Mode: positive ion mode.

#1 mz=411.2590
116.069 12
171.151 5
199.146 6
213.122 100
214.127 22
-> [M+H]+ of C20H34N4O5; probably CC(C)C(N)C(=O)NC(C(=O)N1CCCC1C(=O)N1CCCC1C(=O)O)C(C)C or a near isomer. Class: Polypeptides. Estimated probability 0.75. Eluted at 1.7 min.
Possible structures for C20H34N4O5 [M+H]+ (probability): CC(C)C(N)C(=O)NC(C(=O)N1CCCC1C(=O)N1CCCC1C(=O)O)C(C)C 0.75; other 0.25
Peak assignments: m/z 116.069 C5H10NO2+; m/z 199.146 C15H19+; m/z 213.122 C10H17N2O3+ loss of C10H18N2O2

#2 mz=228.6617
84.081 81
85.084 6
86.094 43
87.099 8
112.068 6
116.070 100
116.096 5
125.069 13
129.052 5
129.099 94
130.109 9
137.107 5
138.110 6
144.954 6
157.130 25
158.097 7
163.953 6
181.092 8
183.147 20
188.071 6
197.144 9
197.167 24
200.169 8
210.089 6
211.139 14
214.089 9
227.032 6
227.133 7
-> Unknown. Eluted at 1.8 min.

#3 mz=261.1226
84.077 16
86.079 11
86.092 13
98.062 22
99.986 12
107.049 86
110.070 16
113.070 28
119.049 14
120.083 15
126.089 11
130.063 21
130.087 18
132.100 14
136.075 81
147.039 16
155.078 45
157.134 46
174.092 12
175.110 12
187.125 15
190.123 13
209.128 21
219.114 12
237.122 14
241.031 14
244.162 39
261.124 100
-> Tentatively cyclo(tyrosyl-prolyl), O=C1NC(Cc2ccc(O)cc2)C(=O)N2CCCC12 or a related isomer (C14H16N2O3, [M+H]+). Eluted at 1.8 min.

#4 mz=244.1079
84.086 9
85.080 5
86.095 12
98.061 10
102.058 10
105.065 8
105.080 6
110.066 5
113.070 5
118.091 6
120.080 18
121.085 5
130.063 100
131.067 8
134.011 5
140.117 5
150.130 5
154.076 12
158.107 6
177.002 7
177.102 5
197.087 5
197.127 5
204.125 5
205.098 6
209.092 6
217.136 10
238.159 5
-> Tentative composition C13H14N3O2+. Estimated probability 0.60. Eluted at 1.8 min.
Peak assignments: m/z 98.061 C5H8NO+ loss of C8H6N2O; m/z 105.065 C3H9N2O2+ loss of C10H5N; m/z 113.070 C5H9N2O+ loss of C8H5NO; m/z 120.080 C8H10N+ loss of C5H4N2O2; m/z 130.063 C9H8N+ loss of C4H6N2O2; m/z 177.102 C10H13N2O+ loss of C3HNO; m/z 205.098 C11H13N2O2+ loss of C2HN

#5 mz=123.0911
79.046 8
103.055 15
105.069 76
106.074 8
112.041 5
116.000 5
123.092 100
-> Ion formula C7H11N2+; adduct and structure open. Possibly formed in the source. Eluted at 1.8 min.

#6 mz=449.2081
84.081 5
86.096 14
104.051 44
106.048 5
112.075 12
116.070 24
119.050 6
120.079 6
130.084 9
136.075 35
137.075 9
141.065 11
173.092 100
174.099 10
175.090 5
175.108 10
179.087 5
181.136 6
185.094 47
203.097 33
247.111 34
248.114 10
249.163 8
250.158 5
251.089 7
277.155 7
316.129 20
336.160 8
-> C18H33N4O7S+; most likely C18H32N4O7S as [M+H]+. No structure assigned. Estimated probability 0.75. Eluted at 1.8 min.
Possible structures for C18H32N4O7S [M+H]+ (probability): CSCCC(NC(=O)C(NC(=O)C(N)C(C)O)C(C)O)C(=O)N1CCCC1C(=O)O 0.18; other 0.82
Peak assignments: m/z 84.081 C5H10N+; m/z 86.096 C5H12N+; m/z 104.051 C4H10NS+; m/z 112.075 C6H10NO+; m/z 116.070 C5H10NO2+; m/z 119.050 C8H7O+; m/z 120.079 C8H10N+; m/z 136.075 C8H10NO+; m/z 141.065 C6H9N2O2+; m/z 173.092 C7H13N2O3+; m/z 175.090 C7H15N2OS+; m/z 175.108 C7H15N2O3+; m/z 179.087 C11H15S+; m/z 247.111 C10H19N2O3S+; m/z 249.163 C11H25N2O2S+; m/z 250.158 C10H24N3O2S+ loss of C8H9NO5

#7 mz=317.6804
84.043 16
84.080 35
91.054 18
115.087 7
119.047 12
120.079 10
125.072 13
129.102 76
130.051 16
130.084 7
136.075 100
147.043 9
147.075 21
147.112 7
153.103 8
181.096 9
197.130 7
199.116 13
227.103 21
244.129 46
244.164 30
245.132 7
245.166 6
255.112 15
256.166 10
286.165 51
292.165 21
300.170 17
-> By mass alone: 115.087 C5H11N2O+, 84.080 C5H10N+. Possible markers: 84.080 (lysine or pipecolate immonium). Eluted at 1.8 min.

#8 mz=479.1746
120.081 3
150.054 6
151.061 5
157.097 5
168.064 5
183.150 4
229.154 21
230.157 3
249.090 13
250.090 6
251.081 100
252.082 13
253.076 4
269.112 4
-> Tentatively cyclo(methionylpropyl), CSCCC1NC(=O)C2CCCN2C1=O or a related isomer (C10H16N2O2S, [2M+Na]+). This ion alone may not settle the call. Estimated probability 0.55. Eluted at 1.9 min.
Peak assignments: m/z 150.054 C8H8NO2+

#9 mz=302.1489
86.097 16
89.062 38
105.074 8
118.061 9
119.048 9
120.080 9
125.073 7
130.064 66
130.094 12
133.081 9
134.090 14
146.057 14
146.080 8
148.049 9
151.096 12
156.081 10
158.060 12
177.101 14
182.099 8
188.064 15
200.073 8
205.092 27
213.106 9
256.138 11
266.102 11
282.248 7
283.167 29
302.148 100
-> Tentative composition C16H20N3O3+. A better scan would help confirm this. Eluted at 1.9 min.

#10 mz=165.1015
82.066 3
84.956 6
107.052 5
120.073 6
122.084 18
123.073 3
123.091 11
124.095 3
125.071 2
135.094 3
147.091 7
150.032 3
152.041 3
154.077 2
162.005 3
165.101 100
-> Tentative composition C9H13N2O+. Estimated probability 0.64. Eluted at 2.0 min.
Peak assignments: m/z 82.066 C5H8N+ loss of C4H5NO; m/z 123.091 C7H11N2+ loss of C2H2O; m/z 125.071 C6H9N2O+ loss of C3H4; m/z 147.091 C9H11N2+ loss of H2O; m/z 165.101 precursor

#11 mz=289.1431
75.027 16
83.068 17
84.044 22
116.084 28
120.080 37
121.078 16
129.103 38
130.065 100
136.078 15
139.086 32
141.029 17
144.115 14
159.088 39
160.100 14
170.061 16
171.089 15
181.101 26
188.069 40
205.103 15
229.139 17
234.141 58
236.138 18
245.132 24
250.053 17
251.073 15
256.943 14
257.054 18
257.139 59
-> Losses from the precursor: C5H7NO3 to 160.100. By mass alone: 130.065 C9H8N+, 129.103 C6H13N2O+, 84.044 C4H6NO+. Possible markers: 130.065 (indole methylene), 84.044 (glutamate or glutamine fragment). Eluted at 2.0 min.

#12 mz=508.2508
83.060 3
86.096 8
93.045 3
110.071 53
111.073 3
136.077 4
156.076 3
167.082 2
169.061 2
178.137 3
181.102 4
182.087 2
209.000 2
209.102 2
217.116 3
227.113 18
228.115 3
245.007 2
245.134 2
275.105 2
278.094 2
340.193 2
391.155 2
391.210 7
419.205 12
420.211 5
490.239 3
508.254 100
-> C22H34N7O7+; most likely C22H33N7O7 as [M+H]+. No structure assigned. Class: Polypeptides. Estimated probability 0.85. Eluted at 2.0 min.
Possible structures for C22H33N7O7 [M+H]+ (probability): CC(C)CC(NC(=O)CNC(=O)C1CCC(=O)N1)C(=O)NC(Cc1cnc[nH]1)C(=O)NC(C)C(=O)O (in silico) 0.12; CCC(C)C(NC(=O)CNC(=O)C1CCC(=O)N1)C(=O)NC(Cc1cnc[nH]1)C(=O)NC(C)C(=O)O (in silico) 0.07; other 0.81
Peak assignments: m/z 83.060 C4H7N2+; m/z 86.096 C5H12N+; m/z 93.045 C5H5N2+; m/z 110.071 C5H8N3+; m/z 136.077 C8H10NO+; m/z 156.076 C6H10N3O2+; m/z 167.082 C8H11N2O2+; m/z 490.239 C22H32N7O6+ loss of H2O; m/z 508.254 precursor

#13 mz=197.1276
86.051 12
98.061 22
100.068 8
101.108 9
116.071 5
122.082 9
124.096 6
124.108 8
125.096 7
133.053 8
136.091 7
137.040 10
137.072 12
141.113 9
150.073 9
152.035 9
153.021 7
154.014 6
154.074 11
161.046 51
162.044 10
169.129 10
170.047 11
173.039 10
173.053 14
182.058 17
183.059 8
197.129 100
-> Tentative composition C10H17N2O2+. A better scan would help confirm this. Eluted at 2.0 min.

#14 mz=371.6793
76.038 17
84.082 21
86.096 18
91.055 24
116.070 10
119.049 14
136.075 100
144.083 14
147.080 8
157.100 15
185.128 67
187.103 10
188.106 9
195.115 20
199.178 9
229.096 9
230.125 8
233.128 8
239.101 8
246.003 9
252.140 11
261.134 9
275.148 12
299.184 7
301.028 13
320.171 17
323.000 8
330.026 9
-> By mass alone: 116.070 C5H10NO2+, 86.096 C5H12N+, 76.038 C2H6NO2+. Possible markers: 86.096 (leucine or isoleucine immonium). Eluted at 2.0 min.

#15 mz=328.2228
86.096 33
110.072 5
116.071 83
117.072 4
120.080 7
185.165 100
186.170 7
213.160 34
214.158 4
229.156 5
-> Tentatively Leu-Val-Pro, CC(C)CC(N)C(=O)NC(C(=O)N1CCCC1C(=O)O)C(C)C or a related isomer (C16H29N3O4, [M+H]+). Estimated probability 0.52. Eluted at 2.1 min.
Possible structures for C16H29N3O4 [M+H]+ (probability): Ile-Val-Pro, CCC(C)C(N)C(=O)NC(C(=O)N1CCCC1C(=O)O)C(C)C 0.10; Val-Ile-Pro, CCC(C)C(NC(=O)C(N)C(C)C)C(=O)N1CCCC1C(=O)O 0.08; Leu-Val-Pro, CC(C)CC(N)C(=O)NC(C(=O)N1CCCC1C(=O)O)C(C)C 0.06; Val-Leu-Pro, CC(C)CC(NC(=O)C(N)C(C)C)C(=O)N1CCCC1C(=O)O 0.04; other 0.72
Peak assignments: m/z 86.096 C5H12N+; m/z 116.071 C5H10NO2+; m/z 120.080 C8H10N+; m/z 185.165 C10H21N2O+ loss of C6H9NO3; m/z 213.160 C11H21N2O2+ loss of C5H9NO2; m/z 214.158 C15H20N+ loss of CH10N2O4

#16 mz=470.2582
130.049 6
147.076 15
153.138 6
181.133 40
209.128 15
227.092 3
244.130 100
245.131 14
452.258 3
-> Tentative composition C21H36N5O7+. This ion alone may not settle the call. Estimated probability 0.61. Eluted at 2.1 min.
Peak assignments: m/z 130.049 C5H8NO3+; m/z 147.076 C5H11N2O3+; m/z 153.138 C9H17N2+; m/z 181.133 C10H17N2O+; m/z 209.128 C11H17N2O2+; m/z 244.130 C10H18N3O4+

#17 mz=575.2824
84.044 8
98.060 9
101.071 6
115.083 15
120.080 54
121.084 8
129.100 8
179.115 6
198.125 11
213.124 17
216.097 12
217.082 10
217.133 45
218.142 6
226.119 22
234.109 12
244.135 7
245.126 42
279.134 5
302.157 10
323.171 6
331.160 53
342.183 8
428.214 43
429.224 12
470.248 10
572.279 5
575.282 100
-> [M+H]+ of C27H38N6O8; probably NC(=O)CCC(NC(=O)C1CCCN1C(=O)C1CCCN1C(=O)C(N)Cc1ccccc1)C(=O)NC(CO)C(=O)O or a near isomer. Estimated probability 0.74. Eluted at 2.1 min.
Possible structures for C27H38N6O8 [M+H]+ (probability): NC(=O)CCC(NC(=O)C1CCCN1C(=O)C1CCCN1C(=O)C(N)Cc1ccccc1)C(=O)NC(CO)C(=O)O 0.74; other 0.26
Peak assignments: m/z 84.044 C4H6NO+; m/z 98.060 C5H8NO+; m/z 101.071 C4H9N2O+; m/z 120.080 C8H10N+; m/z 198.125 C14H16N+; m/z 213.124 C10H17N2O3+; m/z 216.097 C8H14N3O4+; m/z 217.133 C13H17N2O+; m/z 331.160 C13H23N4O6+; m/z 429.224 C21H29N6O4+ loss of C6H10O4; m/z 470.248 C22H36N3O8+ loss of C5H3N3; m/z 575.282 precursor

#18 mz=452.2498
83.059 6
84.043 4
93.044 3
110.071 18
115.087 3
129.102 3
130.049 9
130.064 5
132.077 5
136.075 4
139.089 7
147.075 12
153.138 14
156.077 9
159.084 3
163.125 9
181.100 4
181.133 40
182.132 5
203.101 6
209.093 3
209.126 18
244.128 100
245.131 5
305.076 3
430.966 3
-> Tentative composition C21H34N5O6+. Estimated probability 0.69. Eluted at 2.1 min.
Peak assignments: m/z 83.059 C4H7N2+; m/z 84.043 C4H6NO+; m/z 110.071 C5H8N3+; m/z 130.049 C5H8NO3+; m/z 130.064 C9H8N+; m/z 132.077 C4H10N3O2+; m/z 147.075 C5H11N2O3+; m/z 153.138 C9H17N2+; m/z 156.077 C6H10N3O2+; m/z 181.133 C10H17N2O+; m/z 244.128 C10H18N3O4+

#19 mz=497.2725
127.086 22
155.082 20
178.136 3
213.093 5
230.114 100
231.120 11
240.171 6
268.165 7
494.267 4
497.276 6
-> Tentatively CCC(C)C(NC(=O)C1CCCN1C(=O)CN)C(=O)N1CCCC1C(=O)NC(CC(N)=O)C(=O)O or a related isomer (C22H36N6O7, [M+H]+). Estimated probability 0.52. Eluted at 2.1 min.
Possible structures for C22H36N6O7 [M+H]+ (probability): CCC(C)C(NC(=O)C1CCCN1C(=O)CN)C(=O)N1CCCC1C(=O)NC(CC(N)=O)C(=O)O 0.30; CC(C)CC(NC(=O)C1CCCN1C(=O)CN)C(=O)N1CCCC1C(=O)NC(CC(N)=O)C(=O)O (in silico) 0.10; other 0.60
Peak assignments: m/z 127.086 C6H11N2O+; m/z 155.082 C7H11N2O2+; m/z 230.114 C9H16N3O4+; m/z 268.165 C13H22N3O3+

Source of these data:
Species: Escherichia coli
Acquired on: maXis 4G
Study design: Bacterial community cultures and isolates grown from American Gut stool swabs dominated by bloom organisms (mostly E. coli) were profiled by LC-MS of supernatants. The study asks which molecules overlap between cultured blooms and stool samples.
Medium: tryptic soy broth
Extract: solid-phase extraction, methanol eluate
Material: culture supernatant
Dataset: AMG Bloom Attack
Tags: bacteria, cultures, bloom
